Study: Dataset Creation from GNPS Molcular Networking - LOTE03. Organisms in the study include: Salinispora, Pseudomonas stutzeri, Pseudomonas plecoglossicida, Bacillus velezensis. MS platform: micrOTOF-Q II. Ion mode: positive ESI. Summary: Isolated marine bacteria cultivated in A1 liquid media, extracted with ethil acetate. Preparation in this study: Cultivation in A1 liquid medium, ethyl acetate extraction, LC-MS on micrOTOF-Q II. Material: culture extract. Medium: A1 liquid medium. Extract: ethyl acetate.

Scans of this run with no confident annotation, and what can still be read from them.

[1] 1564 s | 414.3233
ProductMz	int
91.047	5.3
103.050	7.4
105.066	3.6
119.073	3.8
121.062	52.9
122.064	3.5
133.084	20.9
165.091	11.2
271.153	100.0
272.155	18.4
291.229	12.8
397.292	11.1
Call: Tentatively CCCCCCC(C)(C)c1ccc(OCCOCCOCCOCCO)cc1 or a related isomer (C23H40O5, [M+NH4]+).
Candidates for C23H40O5 [M+NH4]+, with the chance of each: CCCCCCC(C)(C)c1ccc(OCCOCCOCCOCCO)cc1, p=41% | other, p=59%
Fragment ions: 397.292: C23H41O5+ | 271.153: C14H23O5+ | 165.091: C10H13O2+

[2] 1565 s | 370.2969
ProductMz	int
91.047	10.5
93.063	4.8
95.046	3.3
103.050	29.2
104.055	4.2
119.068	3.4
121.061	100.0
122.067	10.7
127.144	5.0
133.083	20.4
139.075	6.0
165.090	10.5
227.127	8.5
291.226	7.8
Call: Ion formula probably C21H40NO4+. A better scan would help confirm this. Much of the strong signal is not assigned to this ion.

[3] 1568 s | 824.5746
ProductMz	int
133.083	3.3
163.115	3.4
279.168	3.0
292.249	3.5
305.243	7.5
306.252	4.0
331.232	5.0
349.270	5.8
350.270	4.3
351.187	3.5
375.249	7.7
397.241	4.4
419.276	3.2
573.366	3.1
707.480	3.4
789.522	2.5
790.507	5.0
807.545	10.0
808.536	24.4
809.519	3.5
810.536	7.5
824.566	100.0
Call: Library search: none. Formula: undetermined. Precursor loses NH3 to 807.545.

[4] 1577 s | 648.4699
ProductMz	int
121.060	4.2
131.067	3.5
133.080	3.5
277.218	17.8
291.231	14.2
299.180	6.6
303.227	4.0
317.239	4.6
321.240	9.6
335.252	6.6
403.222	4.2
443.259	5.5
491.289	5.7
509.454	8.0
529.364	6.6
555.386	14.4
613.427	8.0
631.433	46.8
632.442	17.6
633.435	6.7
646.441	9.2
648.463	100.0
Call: The ion is C34H66NO10+. A better scan would help confirm this.
Fragment ions: 648.463: precursor | 632.442: C33H62NO10+ | 613.427: C34H61O9+ | 555.386: C31H55O8+ | 509.454: C32H61O4+ | 491.289: C24H43O10+ | 321.240: C20H33O3+ | 299.180: C23H23+ | 291.231: C19H31O2+ | 277.218: C18H29O2+

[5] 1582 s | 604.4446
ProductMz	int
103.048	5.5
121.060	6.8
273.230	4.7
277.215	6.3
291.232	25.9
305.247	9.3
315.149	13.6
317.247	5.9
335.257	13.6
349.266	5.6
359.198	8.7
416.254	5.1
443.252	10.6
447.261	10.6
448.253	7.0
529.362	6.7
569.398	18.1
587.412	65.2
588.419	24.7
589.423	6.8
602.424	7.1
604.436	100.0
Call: Ion C32H62NO9+, likely [M+NH4]+ of C32H58O9; structure open. A better scan would help confirm this.
Fragment ions: 604.436: precursor | 587.412: C32H59O9+ | 448.253: C21H38NO9+ | 447.261: C22H39O9+ | 317.247: C21H33O2+ | 305.247: C20H33O2+ | 291.232: C19H31O2+ | 277.215: C18H29O2+

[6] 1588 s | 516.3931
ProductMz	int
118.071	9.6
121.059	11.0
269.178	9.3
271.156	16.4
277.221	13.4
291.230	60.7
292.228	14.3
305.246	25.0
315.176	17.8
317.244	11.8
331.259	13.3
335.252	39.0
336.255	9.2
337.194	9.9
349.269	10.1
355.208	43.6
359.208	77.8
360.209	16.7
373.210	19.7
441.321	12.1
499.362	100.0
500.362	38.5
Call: Ion formula probably C28H54NO7+.

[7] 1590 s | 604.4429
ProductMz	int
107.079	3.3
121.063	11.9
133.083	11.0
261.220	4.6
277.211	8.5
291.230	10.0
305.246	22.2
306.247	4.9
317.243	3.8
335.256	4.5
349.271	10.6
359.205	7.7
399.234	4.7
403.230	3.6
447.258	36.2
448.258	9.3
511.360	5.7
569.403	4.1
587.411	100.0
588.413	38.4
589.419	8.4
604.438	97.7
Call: Ion formula probably C32H62NO9+.
Fragment ions: 604.438: precursor | 587.411: C32H59O9+ | 569.403: C32H57O8+ | 511.360: C29H51O7+ | 448.258: C21H38NO9+ | 447.258: C22H39O9+ | 359.205: C18H31O7+ | 305.246: C20H33O2+ | 291.230: C19H31O2+ | 261.220: C18H29O+ | 121.063: C8H9O+

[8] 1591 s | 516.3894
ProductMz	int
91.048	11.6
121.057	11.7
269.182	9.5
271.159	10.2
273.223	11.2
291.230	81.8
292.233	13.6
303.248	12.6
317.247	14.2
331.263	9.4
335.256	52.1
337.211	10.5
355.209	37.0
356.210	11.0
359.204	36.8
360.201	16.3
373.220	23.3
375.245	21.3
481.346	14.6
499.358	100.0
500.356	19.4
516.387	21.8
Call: Ion C28H54NO7+, likely [M+NH4]+ of C28H50O7; structure open.

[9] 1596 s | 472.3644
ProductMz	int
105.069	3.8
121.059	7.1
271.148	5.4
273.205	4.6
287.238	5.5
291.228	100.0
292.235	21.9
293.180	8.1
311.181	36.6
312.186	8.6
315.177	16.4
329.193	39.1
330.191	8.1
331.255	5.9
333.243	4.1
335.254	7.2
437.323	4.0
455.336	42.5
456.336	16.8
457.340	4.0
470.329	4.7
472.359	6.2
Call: Ion C26H50NO6+, likely [M+NH4]+ of C26H46O6; structure open. Much of the strong signal is not assigned to this ion.

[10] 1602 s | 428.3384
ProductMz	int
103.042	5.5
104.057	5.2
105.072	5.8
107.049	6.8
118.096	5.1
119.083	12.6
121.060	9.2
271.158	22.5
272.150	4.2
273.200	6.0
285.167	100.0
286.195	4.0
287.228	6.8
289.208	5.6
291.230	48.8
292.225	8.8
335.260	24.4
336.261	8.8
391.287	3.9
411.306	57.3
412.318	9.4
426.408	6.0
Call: Ion C24H46NO5+, likely [M+NH4]+ of C24H42O5; structure open.
Fragment ions: 335.260: C21H35O3+ | 285.167: C15H25O5+ | 272.150: C13H22NO5+ | 271.158: C14H23O5+ | 107.049: C7H7O+

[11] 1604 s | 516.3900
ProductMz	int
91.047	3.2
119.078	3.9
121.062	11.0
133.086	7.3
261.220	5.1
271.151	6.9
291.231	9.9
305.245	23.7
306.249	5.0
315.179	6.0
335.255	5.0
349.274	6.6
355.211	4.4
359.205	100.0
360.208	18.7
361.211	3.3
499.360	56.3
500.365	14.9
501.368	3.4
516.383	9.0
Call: Ion C28H54NO7+, likely [M+NH4]+ of C28H50O7; structure open.
Candidates for C28H50O7 [M+NH4]+, with the chance of each: CCCCCCCCCCc1ccc(OCCOCCOCCOCCOCCOCCO)cc1, p=18% | other, p=82%
Fragment ions: 499.360: C28H51O7+ | 359.205: C18H31O7+ | 315.179: C16H27O6+ | 261.220: C18H29O+

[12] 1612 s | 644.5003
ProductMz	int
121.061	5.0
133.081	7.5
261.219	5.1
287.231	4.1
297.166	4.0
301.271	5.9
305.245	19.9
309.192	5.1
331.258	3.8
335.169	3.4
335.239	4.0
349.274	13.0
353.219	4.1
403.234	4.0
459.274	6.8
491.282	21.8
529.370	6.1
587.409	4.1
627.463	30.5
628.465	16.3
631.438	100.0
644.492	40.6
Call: Ion formula probably C32H70NO11+. A better scan would help confirm this. Much of the strong signal is not assigned to this ion.

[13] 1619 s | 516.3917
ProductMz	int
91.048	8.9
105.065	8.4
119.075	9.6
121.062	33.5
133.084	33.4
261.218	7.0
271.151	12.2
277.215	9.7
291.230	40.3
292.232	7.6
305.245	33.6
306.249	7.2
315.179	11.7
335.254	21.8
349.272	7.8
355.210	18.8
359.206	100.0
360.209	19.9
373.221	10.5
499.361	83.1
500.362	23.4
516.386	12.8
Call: Ion C28H54NO7+, likely [M+NH4]+ of C28H50O7; structure open.

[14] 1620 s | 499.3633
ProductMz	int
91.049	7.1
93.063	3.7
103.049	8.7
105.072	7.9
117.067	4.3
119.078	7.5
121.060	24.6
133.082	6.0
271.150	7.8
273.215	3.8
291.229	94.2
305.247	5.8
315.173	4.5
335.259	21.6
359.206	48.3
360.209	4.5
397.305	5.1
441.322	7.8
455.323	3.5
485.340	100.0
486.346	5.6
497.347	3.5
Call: Ion formula probably C28H51O7+. Another ion of the same compound would help confirm this.
Fragment ions: 441.322: C25H45O6+ | 359.206: C18H31O7+ | 335.259: C21H35O3+ | 305.247: C20H33O2+ | 291.229: C19H31O2+

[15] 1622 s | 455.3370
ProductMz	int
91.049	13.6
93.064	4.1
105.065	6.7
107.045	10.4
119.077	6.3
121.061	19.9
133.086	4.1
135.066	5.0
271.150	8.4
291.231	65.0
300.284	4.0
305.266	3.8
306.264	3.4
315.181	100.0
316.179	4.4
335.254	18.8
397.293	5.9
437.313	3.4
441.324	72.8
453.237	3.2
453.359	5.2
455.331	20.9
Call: Ion formula probably C26H47O6+. Another ion of the same compound would help confirm this.
Fragment ions: 441.324: C25H45O6+ | 397.293: C23H41O5+ | 315.181: C16H27O6+ | 291.231: C19H31O2+ | 135.066: C5H11O4+

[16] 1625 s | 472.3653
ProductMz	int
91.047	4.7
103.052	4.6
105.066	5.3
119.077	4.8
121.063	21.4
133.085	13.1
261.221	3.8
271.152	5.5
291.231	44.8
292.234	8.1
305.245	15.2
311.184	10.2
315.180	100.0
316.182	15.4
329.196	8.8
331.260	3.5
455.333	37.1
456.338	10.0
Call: Ion C26H50NO6+, likely [M+NH4]+ of C26H46O6; structure open.
Fragment ions: 455.333: C26H47O6+ | 329.196: C17H29O6+ | 315.180: C16H27O6+ | 271.152: C14H23O5+

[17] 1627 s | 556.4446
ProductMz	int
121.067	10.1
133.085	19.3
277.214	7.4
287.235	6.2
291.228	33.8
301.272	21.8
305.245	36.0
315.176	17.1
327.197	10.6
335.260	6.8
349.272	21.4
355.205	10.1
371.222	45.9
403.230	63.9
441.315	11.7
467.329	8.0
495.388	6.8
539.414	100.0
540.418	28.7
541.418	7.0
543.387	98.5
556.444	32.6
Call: The ion is C28H62NO9+. A better scan would help confirm this. Much of the strong signal is not assigned to this ion.

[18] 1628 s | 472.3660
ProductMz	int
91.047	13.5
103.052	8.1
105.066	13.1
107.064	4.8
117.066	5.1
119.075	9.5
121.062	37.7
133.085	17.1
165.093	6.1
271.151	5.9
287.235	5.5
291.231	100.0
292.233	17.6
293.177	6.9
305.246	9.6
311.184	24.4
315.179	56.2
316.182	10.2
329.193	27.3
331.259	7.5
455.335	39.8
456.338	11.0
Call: Ion C26H50NO6+, likely [M+NH4]+ of C26H46O6; structure open. Much of the strong signal is not assigned to this ion.

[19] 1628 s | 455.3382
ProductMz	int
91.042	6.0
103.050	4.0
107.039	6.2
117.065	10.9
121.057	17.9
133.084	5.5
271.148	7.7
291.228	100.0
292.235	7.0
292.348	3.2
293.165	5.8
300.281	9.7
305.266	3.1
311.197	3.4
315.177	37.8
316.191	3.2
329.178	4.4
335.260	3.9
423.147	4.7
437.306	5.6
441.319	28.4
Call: Ion formula probably C26H47O6+. Another ion of the same compound would help confirm this. Much of the strong signal is not assigned to this ion.

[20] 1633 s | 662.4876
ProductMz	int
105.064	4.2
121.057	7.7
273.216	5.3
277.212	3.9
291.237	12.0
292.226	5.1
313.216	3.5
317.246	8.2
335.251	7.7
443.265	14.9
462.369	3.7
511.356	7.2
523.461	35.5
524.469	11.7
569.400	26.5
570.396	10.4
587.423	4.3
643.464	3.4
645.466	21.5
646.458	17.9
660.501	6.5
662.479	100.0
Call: Ion formula probably C35H68NO10+. A better scan would help confirm this.
Fragment ions: 662.479: precursor | 646.458: C34H64NO10+ | 587.423: C32H59O9+ | 569.400: C32H57O8+ | 524.469: C32H62NO4+ | 317.246: C21H33O2+ | 313.216: C21H29O2+ | 292.226: C18H30NO2+

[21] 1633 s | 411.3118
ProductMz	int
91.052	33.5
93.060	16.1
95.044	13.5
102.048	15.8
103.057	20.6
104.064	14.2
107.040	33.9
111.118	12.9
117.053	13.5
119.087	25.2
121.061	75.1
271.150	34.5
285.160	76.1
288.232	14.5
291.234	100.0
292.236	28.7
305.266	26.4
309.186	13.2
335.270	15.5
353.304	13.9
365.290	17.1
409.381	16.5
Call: Ion formula probably C24H43O5+. Another ion of the same compound would help confirm this. Much of the strong signal is not assigned to this ion.

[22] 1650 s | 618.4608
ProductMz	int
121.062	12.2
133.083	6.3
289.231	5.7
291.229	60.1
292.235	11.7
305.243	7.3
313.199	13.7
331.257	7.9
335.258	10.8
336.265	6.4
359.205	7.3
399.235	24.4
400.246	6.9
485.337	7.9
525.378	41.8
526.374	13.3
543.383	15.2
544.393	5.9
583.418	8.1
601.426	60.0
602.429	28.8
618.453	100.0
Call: Ion formula probably C33H64NO9+.
Fragment ions: 618.453: precursor | 601.426: C33H61O9+ | 583.418: C33H59O8+ | 525.378: C30H53O7+ | 359.205: C18H31O7+ | 335.258: C21H35O3+ | 313.199: C17H29O5+ | 291.229: C19H31O2+
